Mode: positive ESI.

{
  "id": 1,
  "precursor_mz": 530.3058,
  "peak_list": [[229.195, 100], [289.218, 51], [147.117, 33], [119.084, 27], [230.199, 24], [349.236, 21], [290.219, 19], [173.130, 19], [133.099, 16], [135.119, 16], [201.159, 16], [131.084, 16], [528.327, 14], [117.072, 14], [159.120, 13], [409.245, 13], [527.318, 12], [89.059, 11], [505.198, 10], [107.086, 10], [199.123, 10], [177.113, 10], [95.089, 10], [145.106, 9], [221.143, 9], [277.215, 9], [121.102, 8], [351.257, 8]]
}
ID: Low-mass fragments fit 147.117 C11H15+, 131.084 C10H11+, 121.102 C9H13+, 107.086 C8H11+, 89.059 C4H9O2+. Observed at 6.0 min.

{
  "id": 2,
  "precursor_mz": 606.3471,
  "peak_list": [[529.298, 100, "C27H45O10+ (C2H7NO2 lost)"], [229.195, 95, "C17H25+"], [469.279, 48, "C25H41O8+"], [530.306, 38, "C27H46O10+•"], [173.130, 31], [89.059, 31, "C4H9O2+"], [603.406, 30], [551.286, 29], [289.216, 28, "C19H29O2+"], [147.116, 26, "C11H15+"], [549.294, 22], [349.239, 21], [133.101, 19], [135.118, 19], [131.083, 19], [117.070, 18, "C9H9+"], [145.100, 17, "C11H13+"], [527.323, 17, "C28H47O9+ (CH5NO3 lost)"], [119.084, 17, "C9H11+"], [467.301, 16, "C26H43O7+"], [121.099, 16], [230.198, 15], [369.240, 14], [606.349, 14, "precursor"], [528.335, 14], [121.064, 13, "C8H9O+"], [604.403, 13], [149.132, 13, "C11H17+"]]
}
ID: Best ion formula, uncertain: C29H52NO12+. This scan alone may not settle the call. Observed at 6.0 min.

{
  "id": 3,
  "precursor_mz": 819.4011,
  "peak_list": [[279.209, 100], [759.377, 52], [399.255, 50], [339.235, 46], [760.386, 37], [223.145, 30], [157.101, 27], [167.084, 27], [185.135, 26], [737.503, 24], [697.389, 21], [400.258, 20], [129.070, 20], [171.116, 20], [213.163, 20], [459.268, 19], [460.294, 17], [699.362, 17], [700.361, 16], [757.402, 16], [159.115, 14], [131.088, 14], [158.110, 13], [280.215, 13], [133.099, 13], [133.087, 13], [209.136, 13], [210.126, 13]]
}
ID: Best ion formula, uncertain: C39H63O18+. This scan alone may not settle the call. Observed at 6.0 min.

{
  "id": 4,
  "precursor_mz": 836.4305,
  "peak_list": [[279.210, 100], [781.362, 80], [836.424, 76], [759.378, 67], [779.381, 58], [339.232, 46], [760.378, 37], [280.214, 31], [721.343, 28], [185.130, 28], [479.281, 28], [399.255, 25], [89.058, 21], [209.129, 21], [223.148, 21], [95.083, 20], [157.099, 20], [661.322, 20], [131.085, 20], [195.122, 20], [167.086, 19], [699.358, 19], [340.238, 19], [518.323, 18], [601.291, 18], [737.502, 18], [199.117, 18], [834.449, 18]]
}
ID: Best ion formula, uncertain: C39H66NO18+. This scan alone may not settle the call. Observed at 6.0 min.

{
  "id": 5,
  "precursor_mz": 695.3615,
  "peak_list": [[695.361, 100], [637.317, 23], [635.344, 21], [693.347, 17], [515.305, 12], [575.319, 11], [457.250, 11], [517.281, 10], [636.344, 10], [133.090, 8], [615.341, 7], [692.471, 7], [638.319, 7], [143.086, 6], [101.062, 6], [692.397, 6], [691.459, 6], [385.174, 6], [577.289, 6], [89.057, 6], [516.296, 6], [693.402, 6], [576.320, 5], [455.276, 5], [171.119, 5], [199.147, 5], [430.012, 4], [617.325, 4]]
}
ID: Ion formula C36H55O13+; adduct and structure open. This scan alone may not settle the call. Observed at 6.0 min.

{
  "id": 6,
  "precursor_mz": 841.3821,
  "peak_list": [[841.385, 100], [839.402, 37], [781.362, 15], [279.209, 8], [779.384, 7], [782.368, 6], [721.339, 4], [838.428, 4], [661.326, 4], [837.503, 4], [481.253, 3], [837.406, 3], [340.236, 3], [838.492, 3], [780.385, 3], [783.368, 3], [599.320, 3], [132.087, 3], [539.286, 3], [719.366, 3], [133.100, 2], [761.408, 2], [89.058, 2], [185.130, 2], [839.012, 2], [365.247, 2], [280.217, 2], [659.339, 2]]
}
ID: Best ion formula, uncertain: C39H62NaO18+. Another ion of the same compound would help confirm this. Observed at 6.0 min.

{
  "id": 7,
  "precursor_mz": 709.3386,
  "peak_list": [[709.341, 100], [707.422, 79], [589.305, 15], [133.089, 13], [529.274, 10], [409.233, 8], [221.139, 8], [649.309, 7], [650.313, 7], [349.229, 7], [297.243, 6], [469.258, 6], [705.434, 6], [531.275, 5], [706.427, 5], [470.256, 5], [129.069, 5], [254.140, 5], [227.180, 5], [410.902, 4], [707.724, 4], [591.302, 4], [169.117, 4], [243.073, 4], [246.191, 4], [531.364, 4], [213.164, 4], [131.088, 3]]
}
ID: Best ion formula, uncertain: C34H54NaO14+. This scan alone may not settle the call. Observed at 6.0 min.

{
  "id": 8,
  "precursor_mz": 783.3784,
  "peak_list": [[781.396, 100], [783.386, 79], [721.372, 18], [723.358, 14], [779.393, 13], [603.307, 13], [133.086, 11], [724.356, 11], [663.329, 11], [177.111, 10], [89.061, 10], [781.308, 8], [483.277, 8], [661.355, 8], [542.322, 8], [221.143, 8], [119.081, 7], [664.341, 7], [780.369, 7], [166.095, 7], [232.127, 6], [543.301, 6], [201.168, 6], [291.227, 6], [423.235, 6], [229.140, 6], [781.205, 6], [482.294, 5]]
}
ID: Neutral losses: C2H4O2 to 723.358. Low-mass fragments fit 119.081 C4H11N2O2+. Observed at 6.0 min.

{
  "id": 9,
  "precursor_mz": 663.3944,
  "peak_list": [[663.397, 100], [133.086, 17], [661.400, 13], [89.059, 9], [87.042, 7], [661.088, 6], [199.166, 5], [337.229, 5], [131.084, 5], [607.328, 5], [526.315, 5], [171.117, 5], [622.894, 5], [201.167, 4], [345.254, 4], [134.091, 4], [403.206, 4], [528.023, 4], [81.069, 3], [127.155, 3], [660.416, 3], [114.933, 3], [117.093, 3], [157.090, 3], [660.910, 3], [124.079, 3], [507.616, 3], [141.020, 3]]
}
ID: Best ion formula, uncertain: C33H59O13+. This scan alone may not settle the call. Observed at 6.0 min.

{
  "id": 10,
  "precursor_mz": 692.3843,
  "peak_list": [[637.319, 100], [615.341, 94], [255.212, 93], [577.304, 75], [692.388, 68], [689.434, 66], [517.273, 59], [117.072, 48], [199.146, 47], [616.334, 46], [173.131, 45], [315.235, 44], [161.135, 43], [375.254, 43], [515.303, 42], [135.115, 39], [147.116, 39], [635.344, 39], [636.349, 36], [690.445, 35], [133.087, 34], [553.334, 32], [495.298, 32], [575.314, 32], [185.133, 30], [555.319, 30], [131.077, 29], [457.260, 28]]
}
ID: Best ion formula, uncertain: C33H58NO14+. This scan alone may not settle the call. Observed at 6.1 min.

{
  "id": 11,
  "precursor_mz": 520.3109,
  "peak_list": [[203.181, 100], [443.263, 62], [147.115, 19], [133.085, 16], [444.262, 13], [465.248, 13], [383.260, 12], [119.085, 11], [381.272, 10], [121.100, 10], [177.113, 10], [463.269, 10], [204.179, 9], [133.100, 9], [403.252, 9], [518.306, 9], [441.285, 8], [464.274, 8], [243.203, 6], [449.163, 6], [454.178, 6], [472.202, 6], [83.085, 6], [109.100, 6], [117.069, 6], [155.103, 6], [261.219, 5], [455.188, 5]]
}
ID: Best ion formula, uncertain: C25H46NO10+. Observed at 6.1 min.

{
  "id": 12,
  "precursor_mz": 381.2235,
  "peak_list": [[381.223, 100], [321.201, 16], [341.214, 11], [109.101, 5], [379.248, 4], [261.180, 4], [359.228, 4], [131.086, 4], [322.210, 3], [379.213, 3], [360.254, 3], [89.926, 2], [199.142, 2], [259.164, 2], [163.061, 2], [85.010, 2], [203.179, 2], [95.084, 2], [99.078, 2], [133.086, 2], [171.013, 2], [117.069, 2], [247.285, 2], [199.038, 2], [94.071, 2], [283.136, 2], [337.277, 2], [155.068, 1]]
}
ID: Best ion formula, uncertain: C19H34NaO6+. This scan alone may not settle the call. Observed at 6.1 min.

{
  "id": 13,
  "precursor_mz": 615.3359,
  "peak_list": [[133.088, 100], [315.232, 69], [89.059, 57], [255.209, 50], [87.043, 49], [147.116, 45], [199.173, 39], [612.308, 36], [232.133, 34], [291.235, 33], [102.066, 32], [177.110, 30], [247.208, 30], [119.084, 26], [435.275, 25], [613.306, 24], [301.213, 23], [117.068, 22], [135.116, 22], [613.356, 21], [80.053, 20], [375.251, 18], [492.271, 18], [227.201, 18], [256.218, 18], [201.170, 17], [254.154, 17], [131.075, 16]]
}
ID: Low-mass fragments fit 147.116 C11H15+, 135.116 C10H15+, 89.059 C4H9O2+, 87.043 C4H7O2+. Often a marker: 89.059 (polyethylene glycol unit); isomers are possible. Observed at 6.1 min.

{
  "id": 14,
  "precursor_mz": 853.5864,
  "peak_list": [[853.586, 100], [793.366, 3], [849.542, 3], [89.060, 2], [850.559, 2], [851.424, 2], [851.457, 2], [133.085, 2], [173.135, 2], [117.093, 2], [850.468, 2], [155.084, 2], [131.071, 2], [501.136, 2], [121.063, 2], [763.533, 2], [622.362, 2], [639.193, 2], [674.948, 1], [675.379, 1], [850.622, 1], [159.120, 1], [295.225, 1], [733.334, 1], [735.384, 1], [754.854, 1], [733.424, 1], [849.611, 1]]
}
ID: Best ion formula, uncertain: C42H86NaO15+. Another ion of the same compound would help confirm this. Observed at 6.1 min.

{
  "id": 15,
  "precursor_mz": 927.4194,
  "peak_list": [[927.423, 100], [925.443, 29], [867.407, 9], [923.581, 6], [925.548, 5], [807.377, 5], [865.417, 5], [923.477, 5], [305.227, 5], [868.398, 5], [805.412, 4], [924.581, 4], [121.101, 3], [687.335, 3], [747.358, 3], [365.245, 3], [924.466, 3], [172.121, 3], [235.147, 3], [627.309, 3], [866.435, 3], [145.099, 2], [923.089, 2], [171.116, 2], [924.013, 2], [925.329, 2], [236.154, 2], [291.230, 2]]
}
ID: Best ion formula, uncertain: C43H68NaO20+. This scan alone may not settle the call. Observed at 6.1 min.

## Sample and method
Sample origin: Homo sapiens
Instrument: maXis impact HD
Sample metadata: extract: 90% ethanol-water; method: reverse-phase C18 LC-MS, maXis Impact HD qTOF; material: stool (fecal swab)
Study: American Gut Phase 1 - Metabolomics
Repository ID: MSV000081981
